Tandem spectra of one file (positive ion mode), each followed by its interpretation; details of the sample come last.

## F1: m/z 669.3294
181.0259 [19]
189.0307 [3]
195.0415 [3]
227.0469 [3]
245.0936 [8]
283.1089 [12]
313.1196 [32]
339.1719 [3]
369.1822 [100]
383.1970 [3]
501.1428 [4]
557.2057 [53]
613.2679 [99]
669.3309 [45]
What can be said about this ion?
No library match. Tentative formulas, best first: C41H46N2NaO5+ 0.13. Mass differences fit C4H8 to 613.2679. RT 9.0 min.

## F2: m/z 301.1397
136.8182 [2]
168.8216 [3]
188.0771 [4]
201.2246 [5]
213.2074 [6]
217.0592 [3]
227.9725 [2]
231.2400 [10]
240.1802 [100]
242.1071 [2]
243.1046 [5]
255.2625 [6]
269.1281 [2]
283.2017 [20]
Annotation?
Composition C16H22NaO4+; not identified further. This ion alone may not settle the call. RT 9.2 min.

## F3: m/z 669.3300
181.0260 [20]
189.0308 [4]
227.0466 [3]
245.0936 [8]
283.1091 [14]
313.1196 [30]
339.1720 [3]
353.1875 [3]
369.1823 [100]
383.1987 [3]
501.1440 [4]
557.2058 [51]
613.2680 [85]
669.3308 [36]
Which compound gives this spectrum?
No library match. Tentative formulas, best first: C34H55O9P2+ 0.19. Mass differences fit C4H8 to 613.2680. RT 8.4 min.

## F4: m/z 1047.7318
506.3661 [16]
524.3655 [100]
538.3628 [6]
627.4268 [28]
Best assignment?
Composition C52H109N2O14P2+; not identified further. This ion alone may not settle the call. Much of the strong signal is not assigned to this ion. RT 9.1 min.

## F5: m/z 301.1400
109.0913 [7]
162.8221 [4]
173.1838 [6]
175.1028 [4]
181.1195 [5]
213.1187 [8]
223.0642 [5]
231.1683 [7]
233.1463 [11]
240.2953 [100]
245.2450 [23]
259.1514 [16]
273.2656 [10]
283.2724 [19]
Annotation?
Composition C16H22NaO4+; not identified further. A better scan would help confirm this. RT 8.8 min.

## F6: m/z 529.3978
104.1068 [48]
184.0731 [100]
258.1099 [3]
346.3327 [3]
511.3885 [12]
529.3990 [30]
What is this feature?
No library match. Tentative formulas, best first: C32H53N2O4+ 0.84; C25H58N2O7P+ 0.15. The first would be C32H52N2O4 as [M+H]+. Assuming C32H53N2O4+: main product ions: 511.3885 C32H51N2O3+, 104.1068 C5H14NO+. Mass differences fit H2O to 511.3885. RT 7.9 min.

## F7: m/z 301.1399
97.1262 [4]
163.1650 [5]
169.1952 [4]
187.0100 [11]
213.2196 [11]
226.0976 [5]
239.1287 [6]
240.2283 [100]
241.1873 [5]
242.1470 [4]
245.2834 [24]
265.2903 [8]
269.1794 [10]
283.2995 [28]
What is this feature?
Composition C16H22NaO4+; not identified further. This ion alone may not settle the call. RT 8.1 min.

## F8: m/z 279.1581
95.0853 [6] [C7H11+]
109.1009 [3]
149.0232 [100] [C8H5O3+]
261.2209 [2]
Which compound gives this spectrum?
Tentatively Dibutyl phthalate, CCCCOC(=O)c1ccccc1C(=O)OCCCC or a related isomer (C16H22O4, [M+H]+). Class: Benzene and substituted derivatives. (p = 0.52). RT 7.7 min.
Candidates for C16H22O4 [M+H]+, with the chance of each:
Dibutyl phthalate, CCCCOC(=O)c1ccccc1C(=O)OCCCC: 0.52
Diisobutyl phthalate, CC(C)COC(=O)c1ccccc1C(=O)OCC(C)C: 0.07
MEHP, CCCCC(CC)COC(=O)c1ccccc1C(=O)O: 0.05
other: 0.36

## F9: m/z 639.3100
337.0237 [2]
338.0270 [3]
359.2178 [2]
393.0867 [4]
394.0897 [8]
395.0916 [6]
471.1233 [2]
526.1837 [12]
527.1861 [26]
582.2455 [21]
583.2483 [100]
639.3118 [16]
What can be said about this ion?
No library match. Tentative formulas, best first: C31H47N2O12+ 0.14. Mass differences fit C4H8 to 583.2483. RT 8.0 min.

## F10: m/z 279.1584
95.0847 [2]
137.1326 [2]
149.0232 [100] [C8H5O3+]
279.1554 [2]
What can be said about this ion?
Tentatively Dibutyl phthalate, CCCCOC(=O)c1ccccc1C(=O)OCCCC or a related isomer (C16H22O4, [M+H]+). (p = 0.52). RT 9.1 min.
Candidates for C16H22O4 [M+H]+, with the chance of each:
Dibutyl phthalate, CCCCOC(=O)c1ccccc1C(=O)OCCCC: 0.52
Diisobutyl phthalate, CC(C)COC(=O)c1ccccc1C(=O)OCC(C)C: 0.07
MEHP, CCCCC(CC)COC(=O)c1ccccc1C(=O)O: 0.05
other: 0.36

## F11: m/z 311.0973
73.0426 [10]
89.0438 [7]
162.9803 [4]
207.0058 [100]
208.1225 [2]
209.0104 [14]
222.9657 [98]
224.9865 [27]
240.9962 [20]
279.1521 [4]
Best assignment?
Reads as siloxane background ion. A better scan would help confirm this. (p = 0.93). RT 8.3 min.

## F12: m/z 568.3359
104.1068 [39] [C5H14NO+]
146.9817 [11] [C2H5NaO4P+]
184.0732 [3]
363.2895 [4] [C23H39O3+]
509.2632 [100] [C25H43NaO7P+ (C3H9N lost)]
568.3372 [5] [precursor]
Identity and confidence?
C28H52NNaO7P+; most likely C28H52NO7P as [M+Na]+. No structure assigned. (p = 0.93). RT 7.3 min.

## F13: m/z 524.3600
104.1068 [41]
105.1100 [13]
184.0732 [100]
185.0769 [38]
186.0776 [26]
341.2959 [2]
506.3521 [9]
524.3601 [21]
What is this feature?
Composition C26H53NO7P+; not identified further. The selected precursor is its M+2 isotope peak. (p = 0.94). RT 7.8 min.

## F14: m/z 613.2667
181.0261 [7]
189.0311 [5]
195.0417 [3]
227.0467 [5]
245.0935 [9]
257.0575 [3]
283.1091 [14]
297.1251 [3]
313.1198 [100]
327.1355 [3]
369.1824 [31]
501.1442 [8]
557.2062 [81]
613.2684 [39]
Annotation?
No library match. Tentative formulas, best first: C30H47O9P2+ 0.18. Mass differences fit C4H8 to 557.2062. RT 9.0 min.

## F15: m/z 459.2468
146.9817 [24] [C2H5NaO4P+]
176.9916 [1]
313.2734 [18] [C19H37O3+]
335.2545 [1]
415.2209 [3] [C19H37NaO6P+ (C2H4O lost)]
459.2477 [100] [precursor]
Identity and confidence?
Tentatively C=COP(=O)(O)OCC(O)COC(=O)CCCCCCCCCCCCCCC or a related isomer (C21H41O7P, [M+Na]+). (p = 0.51). RT 7.6 min.
Candidates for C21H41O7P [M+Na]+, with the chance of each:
C=COP(=O)(O)OCC(O)COC(=O)CCCCCCCCCCCCCCC: 0.25
CCCCCCCCCCCCCCCC(=O)OCC(O)COP1(=O)OCCO1 (in silico): 0.10
other: 0.65

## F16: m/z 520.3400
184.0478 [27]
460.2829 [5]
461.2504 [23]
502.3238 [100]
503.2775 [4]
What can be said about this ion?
Best ion formula, uncertain: C33H46NO4+. RT 7.3 min.

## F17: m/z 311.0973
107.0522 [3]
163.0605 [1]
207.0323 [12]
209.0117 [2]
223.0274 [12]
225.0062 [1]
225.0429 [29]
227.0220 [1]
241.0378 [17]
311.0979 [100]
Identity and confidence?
Reads as siloxane background ion. (p = 0.95). RT 8.3 min.

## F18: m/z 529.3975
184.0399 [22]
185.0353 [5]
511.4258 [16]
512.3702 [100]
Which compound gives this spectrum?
Best ion formula, uncertain: C32H53N2O4+. A better scan would help confirm this. RT 7.8 min.

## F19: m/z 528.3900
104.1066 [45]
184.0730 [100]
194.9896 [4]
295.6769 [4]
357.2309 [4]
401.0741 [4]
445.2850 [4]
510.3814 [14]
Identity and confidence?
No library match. No formula scored well. Mass differences fit H2O to 510.3814. Fragments with one fitting formula: 104.1066 C5H14NO+. Commonly read as 104.1066 (choline), though other structures fit. RT 7.7 min.

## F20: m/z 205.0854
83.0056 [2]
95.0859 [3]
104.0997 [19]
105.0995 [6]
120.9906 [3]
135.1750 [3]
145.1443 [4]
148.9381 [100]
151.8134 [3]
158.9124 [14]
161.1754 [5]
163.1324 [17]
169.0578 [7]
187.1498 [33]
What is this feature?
Best ion formula, uncertain: C12H13O3+. A better scan would help confirm this. Much of the strong signal is not assigned to this ion. RT 7.6 min.

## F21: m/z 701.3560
189.0312 [14] [C7H10O4P+]
241.0626 [21] [C11H14O4P+]
245.0938 [37] [C11H18O4P+]
301.1563 [4]
401.2088 [100] [C20H34O6P+]
Which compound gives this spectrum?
Best ion formula, uncertain: C35H59O10P2+. (p = 0.75). RT 8.7 min.

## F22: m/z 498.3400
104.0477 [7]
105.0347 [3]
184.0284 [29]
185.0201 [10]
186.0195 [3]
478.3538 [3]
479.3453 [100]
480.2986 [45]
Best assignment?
Best ion formula, uncertain: C27H48NO7+. A better scan would help confirm this. Much of the strong signal is not assigned to this ion. RT 7.5 min.

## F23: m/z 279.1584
95.0854 [3]
109.1010 [2]
137.1324 [2]
149.0231 [100] [C8H5O3+]
What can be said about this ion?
Tentatively Dibutyl phthalate, CCCCOC(=O)c1ccccc1C(=O)OCCCC or a related isomer (C16H22O4, [M+H]+). (p = 0.52). RT 7.4 min.
Candidates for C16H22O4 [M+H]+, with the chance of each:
Dibutyl phthalate, CCCCOC(=O)c1ccccc1C(=O)OCCCC: 0.52
Diisobutyl phthalate, CC(C)COC(=O)c1ccccc1C(=O)OCC(C)C: 0.07
MEHP, CCCCC(CC)COC(=O)c1ccccc1C(=O)O: 0.05
other: 0.36

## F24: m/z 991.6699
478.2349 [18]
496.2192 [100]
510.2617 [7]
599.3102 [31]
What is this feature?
Composition C48H101N2O14P2+; not identified further. A better scan would help confirm this. RT 7.5 min.

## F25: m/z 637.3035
337.0236 [6] [C11H15O8P2+]
393.0862 [15] [C15H23O8P2+]
469.1174 [4]
525.1799 [33] [C25H35O8P2+]
581.2427 [100] [C29H43O8P2+ (C4H8 lost)]
637.3057 [15] [precursor]
Best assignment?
Best ion formula, uncertain: C33H51O8P2+. This ion alone may not settle the call. (p = 0.69). RT 8.0 min.

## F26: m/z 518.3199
104.1067 [41] [C5H14NO+]
146.9817 [7] [C2H5NaO4P+]
313.2734 [4] [C19H37O3+]
459.2476 [100] [C21H41NaO7P+ (C3H9N lost)]
518.3217 [10] [precursor]
Identity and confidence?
Probably LPC 16:0, C24H50NO7P, as [M+Na]+. (p = 0.73). RT 7.7 min.

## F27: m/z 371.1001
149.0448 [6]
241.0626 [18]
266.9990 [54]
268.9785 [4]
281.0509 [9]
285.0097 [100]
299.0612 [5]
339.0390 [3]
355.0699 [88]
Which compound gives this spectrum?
Reads as siloxane background ion. A better scan would help confirm this. (p = 0.93). RT 8.6 min.

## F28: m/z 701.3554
127.0154 [41] [C2H8O4P+]
179.0468 [7] [C6H12O4P+]
184.0733 [8]
189.0310 [14] [C7H10O4P+]
197.0572 [14] [C6H14O5P+]
227.0679 [77] [C7H16O6P+]
241.0625 [20] [C11H14O4P+]
245.0936 [37] [C11H18O4P+]
307.1094 [10] [C16H20O4P+]
359.1409 [8] [C20H24O4P+]
363.1716 [44] [C20H28O4P+]
401.2086 [100] [C20H34O6P+]
419.2344 [10] [C24H36O4P+]
575.3492 [62] [C33H52O6P+]
Which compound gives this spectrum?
Best ion formula, uncertain: C35H59O10P2+. (p = 0.56). RT 8.9 min.

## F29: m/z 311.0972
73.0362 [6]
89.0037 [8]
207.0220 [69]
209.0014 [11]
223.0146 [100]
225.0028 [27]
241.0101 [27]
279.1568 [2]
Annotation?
Reads as siloxane background ion. A better scan would help confirm this. (p = 0.93). RT 8.2 min.

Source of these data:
Species: Homo sapiens
Mass spectrometer: LTQ Velos ETD
Study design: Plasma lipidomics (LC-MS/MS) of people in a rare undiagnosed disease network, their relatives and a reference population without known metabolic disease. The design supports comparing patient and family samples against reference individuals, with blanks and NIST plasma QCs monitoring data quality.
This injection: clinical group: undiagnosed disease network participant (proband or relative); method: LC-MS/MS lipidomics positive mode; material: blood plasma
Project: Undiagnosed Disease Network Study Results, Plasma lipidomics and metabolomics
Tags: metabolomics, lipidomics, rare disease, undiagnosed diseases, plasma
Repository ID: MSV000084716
